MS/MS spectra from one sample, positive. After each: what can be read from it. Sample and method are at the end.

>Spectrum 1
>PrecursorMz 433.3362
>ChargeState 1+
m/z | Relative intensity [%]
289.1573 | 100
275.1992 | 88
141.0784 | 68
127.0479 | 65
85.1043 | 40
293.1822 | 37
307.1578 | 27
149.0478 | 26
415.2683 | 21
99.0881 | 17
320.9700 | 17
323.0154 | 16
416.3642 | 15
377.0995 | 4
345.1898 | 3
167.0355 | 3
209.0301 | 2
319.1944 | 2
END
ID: Low-mass fragments fit 149.0478 C6H5N4O+, 141.0784 C5H9N4O+. It comes off at 4187 s.

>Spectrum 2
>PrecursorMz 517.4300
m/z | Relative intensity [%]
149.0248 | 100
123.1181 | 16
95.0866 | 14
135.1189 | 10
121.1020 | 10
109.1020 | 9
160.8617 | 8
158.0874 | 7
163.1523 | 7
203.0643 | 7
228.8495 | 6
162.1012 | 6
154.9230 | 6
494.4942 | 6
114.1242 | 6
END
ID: Low-mass fragments fit 123.1181 C9H15+, 109.1020 C8H13+, 95.0866 C7H11+. Ranked ion formulas (unconfirmed): C30H61O4S+ (score 0.29, explains 42%). It comes off at 3907 s.

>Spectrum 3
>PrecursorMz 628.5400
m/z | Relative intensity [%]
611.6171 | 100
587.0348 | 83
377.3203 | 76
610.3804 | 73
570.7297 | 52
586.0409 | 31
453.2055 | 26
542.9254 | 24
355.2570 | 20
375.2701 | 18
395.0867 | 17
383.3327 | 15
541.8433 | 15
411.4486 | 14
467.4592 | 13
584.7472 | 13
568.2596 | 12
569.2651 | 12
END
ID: Reads as inorganic or metal-containing ion. This scan alone may not settle the call. Estimated probability 0.78. It comes off at 4230 s.

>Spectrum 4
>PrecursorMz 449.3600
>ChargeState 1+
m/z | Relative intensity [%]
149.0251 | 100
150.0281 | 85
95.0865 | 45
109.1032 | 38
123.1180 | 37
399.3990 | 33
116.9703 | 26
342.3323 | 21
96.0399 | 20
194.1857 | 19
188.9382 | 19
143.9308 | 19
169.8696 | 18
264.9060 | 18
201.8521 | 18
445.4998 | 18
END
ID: Low-mass fragments fit 123.1180 C9H15+, 95.0865 C7H11+. It comes off at 4014 s.

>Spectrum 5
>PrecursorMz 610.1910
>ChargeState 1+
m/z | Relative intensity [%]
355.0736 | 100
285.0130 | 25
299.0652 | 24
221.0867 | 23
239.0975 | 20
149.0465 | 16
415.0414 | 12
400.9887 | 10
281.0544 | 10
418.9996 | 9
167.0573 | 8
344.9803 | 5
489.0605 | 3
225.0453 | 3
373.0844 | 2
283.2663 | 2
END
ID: Reads as siloxane background ion. Estimated probability 0.95. It comes off at 3953 s.

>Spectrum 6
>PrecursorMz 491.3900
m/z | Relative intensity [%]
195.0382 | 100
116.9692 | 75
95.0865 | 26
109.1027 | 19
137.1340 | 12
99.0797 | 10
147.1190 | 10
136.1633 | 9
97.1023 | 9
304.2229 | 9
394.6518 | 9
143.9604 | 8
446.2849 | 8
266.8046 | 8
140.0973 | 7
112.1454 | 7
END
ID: Low-mass fragments fit 137.1340 C10H17+, 109.1027 C8H13+, 97.1023 C7H13+, 95.0865 C7H11+. It comes off at 4181 s.

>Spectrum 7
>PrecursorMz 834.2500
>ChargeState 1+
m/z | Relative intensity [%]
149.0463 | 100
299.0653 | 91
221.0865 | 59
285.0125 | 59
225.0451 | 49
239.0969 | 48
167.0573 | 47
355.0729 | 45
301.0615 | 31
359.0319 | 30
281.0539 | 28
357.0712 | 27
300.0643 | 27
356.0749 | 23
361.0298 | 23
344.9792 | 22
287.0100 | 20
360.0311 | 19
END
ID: Low-mass fragments fit 149.0463 C5H9O5+. It comes off at 4210 s.

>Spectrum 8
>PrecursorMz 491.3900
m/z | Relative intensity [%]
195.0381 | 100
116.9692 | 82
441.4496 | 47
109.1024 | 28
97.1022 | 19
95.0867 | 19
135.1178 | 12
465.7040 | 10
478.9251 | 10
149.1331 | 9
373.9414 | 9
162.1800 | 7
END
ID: Low-mass fragments fit 109.1024 C8H13+, 97.1022 C7H13+, 95.0867 C7H11+. It comes off at 4118 s.

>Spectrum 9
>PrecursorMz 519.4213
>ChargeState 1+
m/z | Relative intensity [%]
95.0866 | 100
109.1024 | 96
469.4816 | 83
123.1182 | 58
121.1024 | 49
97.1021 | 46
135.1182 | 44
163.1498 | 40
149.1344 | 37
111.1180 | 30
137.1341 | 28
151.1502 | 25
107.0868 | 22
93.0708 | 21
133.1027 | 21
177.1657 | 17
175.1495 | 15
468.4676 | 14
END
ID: Low-mass fragments fit 163.1498 C12H19+, 151.1502 C11H19+, 149.1344 C11H17+, 137.1341 C10H17+, 135.1182 C10H15+, 133.1027 C10H13+, 123.1182 C9H15+, 121.1024 C9H13+, 111.1180 C8H15+, 109.1024 C8H13+, 107.0868 C8H11+, 97.1021 C7H13+, 95.0866 C7H11+, 93.0708 C7H9+. It comes off at 4139 s.

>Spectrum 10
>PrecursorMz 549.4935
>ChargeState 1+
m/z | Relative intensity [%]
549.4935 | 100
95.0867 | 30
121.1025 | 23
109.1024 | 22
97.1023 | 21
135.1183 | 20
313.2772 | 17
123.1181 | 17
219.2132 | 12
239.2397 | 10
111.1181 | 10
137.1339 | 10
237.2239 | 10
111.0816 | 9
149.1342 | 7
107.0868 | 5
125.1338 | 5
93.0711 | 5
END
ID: Low-mass fragments fit 149.1342 C11H17+, 137.1339 C10H17+, 135.1183 C10H15+, 125.1338 C9H17+, 123.1181 C9H15+, 121.1025 C9H13+, 111.1181 C8H15+, 111.0816 C7H11O+, 109.1024 C8H13+, 107.0868 C8H11+, 97.1023 C7H13+, 95.0867 C7H11+, 93.0711 C7H9+. It comes off at 3989 s.

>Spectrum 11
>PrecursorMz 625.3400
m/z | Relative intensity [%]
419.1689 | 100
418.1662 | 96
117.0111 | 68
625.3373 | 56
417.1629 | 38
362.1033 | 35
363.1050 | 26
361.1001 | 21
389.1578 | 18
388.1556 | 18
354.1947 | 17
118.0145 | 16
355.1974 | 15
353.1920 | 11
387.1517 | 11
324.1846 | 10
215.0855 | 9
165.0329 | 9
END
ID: No confident match or formula. It comes off at 3931 s.

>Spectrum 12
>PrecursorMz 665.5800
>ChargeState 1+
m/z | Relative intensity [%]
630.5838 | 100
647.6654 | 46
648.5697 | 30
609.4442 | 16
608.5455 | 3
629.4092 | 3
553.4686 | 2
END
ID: Reads as inorganic or metal-containing ion. Estimated probability 0.65. It comes off at 4120 s.

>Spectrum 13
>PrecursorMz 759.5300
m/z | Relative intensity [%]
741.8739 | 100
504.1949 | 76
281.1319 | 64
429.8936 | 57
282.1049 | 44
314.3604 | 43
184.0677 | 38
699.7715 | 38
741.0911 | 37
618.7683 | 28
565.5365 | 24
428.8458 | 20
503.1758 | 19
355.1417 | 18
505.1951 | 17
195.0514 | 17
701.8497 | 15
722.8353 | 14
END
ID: Ion formula probably C40H76N2O9P+. This scan alone may not settle the call. It comes off at 3983 s.

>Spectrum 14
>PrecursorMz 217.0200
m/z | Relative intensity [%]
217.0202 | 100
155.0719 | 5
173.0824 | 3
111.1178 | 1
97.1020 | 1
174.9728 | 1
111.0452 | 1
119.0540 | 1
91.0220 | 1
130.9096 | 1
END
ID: Not annotated. It comes off at 4028 s.

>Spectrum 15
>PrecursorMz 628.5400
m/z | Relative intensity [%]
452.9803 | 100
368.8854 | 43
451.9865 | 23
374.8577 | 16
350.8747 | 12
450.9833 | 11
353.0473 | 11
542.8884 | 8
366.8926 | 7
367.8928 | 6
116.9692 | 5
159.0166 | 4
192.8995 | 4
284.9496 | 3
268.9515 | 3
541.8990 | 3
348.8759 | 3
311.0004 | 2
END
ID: Reads as inorganic or metal-containing ion. Estimated probability 0.80. It comes off at 4164 s.

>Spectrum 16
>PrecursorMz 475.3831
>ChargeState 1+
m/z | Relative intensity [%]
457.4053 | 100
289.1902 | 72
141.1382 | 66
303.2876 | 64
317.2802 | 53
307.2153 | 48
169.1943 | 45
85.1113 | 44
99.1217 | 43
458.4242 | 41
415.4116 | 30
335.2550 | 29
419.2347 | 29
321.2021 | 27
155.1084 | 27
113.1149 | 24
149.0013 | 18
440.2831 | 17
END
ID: Low-mass fragments fit 155.1084 C9H15O2+. It comes off at 4276 s.

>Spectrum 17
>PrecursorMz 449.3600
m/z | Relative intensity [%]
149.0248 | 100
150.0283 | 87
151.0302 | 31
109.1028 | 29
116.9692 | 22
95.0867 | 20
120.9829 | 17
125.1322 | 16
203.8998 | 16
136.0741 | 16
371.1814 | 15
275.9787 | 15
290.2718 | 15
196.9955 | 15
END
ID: Low-mass fragments fit 109.1028 C8H13+, 95.0867 C7H11+. It comes off at 4076 s.

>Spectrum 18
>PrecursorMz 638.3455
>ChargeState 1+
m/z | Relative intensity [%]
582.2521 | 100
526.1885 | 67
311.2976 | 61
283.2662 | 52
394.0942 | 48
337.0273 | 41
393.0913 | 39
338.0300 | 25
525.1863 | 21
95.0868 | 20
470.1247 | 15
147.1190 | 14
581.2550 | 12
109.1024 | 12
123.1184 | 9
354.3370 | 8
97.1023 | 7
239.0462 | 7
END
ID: Low-mass fragments fit 123.1184 C9H15+, 109.1024 C8H13+, 97.1023 C7H13+, 95.0868 C7H11+. It comes off at 4282 s.

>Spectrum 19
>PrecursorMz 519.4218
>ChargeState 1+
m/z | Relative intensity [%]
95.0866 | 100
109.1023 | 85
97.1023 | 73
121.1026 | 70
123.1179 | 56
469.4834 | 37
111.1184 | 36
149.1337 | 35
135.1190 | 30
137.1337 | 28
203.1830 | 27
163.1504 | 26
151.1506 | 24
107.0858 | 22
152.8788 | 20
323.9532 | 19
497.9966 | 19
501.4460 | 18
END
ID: Ranked ion formulas (unconfirmed): C36H55O2+ (score 0.83, explains 56%). If C36H55O2+: assigned ions: 163.1504 C12H19+, 151.1506 C11H19+, 149.1337 C11H17+, 137.1337 C10H17+, 135.1190 C10H15+, 123.1179 C9H15+, 121.1026 C9H13+, 111.1184 C8H15+, 109.1023 C8H13+, 107.0858 C8H11+, 97.1023 C7H13+, 95.0866 C7H11+. It comes off at 4265 s.

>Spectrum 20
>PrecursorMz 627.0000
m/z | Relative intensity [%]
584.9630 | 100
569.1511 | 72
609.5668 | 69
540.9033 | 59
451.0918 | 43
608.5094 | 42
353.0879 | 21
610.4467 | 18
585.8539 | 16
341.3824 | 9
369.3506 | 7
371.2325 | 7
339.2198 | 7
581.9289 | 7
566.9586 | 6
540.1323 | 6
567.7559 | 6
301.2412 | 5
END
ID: Reads as inorganic or metal-containing ion. This scan alone may not settle the call. Estimated probability 0.78. It comes off at 4127 s.

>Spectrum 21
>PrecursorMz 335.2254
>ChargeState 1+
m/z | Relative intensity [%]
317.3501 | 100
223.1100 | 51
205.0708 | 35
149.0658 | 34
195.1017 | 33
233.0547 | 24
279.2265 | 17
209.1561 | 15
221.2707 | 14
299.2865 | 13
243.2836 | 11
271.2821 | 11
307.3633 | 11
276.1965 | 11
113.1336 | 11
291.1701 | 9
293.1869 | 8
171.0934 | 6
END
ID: Low-mass fragments fit 171.0934 C11H11N2+, 113.1336 C8H17+. It comes off at 4042 s.

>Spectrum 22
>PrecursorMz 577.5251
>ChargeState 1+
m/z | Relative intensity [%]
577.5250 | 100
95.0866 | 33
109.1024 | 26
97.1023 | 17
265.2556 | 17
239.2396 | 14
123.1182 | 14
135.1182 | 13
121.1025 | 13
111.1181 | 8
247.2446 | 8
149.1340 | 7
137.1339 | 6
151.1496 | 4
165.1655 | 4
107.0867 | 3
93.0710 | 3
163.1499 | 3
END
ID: Low-mass fragments fit 165.1655 C12H21+, 163.1499 C12H19+, 151.1496 C11H19+, 149.1340 C11H17+, 137.1339 C10H17+, 135.1182 C10H15+, 123.1182 C9H15+, 121.1025 C9H13+, 111.1181 C8H15+, 109.1024 C8H13+, 107.0867 C8H11+, 97.1023 C7H13+, 95.0866 C7H11+, 93.0710 C7H9+. It comes off at 4071 s.

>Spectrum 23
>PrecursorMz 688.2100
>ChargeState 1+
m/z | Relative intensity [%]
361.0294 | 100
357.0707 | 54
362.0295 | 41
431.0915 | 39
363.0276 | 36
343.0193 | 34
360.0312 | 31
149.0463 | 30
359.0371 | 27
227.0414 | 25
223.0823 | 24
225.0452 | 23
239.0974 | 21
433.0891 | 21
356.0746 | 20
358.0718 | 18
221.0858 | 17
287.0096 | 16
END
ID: Low-mass fragments fit 149.0463 C5H9O5+. It comes off at 4052 s.

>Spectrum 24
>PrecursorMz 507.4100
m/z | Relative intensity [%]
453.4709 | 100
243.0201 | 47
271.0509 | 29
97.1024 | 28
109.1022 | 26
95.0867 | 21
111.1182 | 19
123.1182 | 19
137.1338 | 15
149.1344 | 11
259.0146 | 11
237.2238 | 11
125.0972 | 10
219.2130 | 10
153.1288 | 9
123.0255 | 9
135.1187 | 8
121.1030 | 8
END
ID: Low-mass fragments fit 153.1288 C10H17O+, 149.1344 C11H17+, 137.1338 C10H17+, 135.1187 C10H15+, 125.0972 C8H13O+, 123.1182 C9H15+, 111.1182 C8H15+, 109.1022 C8H13+, 97.1024 C7H13+, 95.0867 C7H11+. It comes off at 4245 s.

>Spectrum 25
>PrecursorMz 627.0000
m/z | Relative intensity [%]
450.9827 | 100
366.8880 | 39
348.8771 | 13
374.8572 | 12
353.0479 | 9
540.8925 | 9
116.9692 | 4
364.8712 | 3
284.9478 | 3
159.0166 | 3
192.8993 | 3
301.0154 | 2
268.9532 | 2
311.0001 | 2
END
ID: Reads as inorganic or metal-containing ion. Estimated probability 0.80. It comes off at 4196 s.

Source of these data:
Organism: Mus musculus
Instrument: LTQ Orbitrap Velos
Preparation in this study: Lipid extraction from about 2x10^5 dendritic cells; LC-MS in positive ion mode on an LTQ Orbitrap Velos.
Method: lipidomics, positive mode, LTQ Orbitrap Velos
Treatment: West Nile virus wild type (WNV-NY)
Material: dendritic cells
Time: 8 h
Title: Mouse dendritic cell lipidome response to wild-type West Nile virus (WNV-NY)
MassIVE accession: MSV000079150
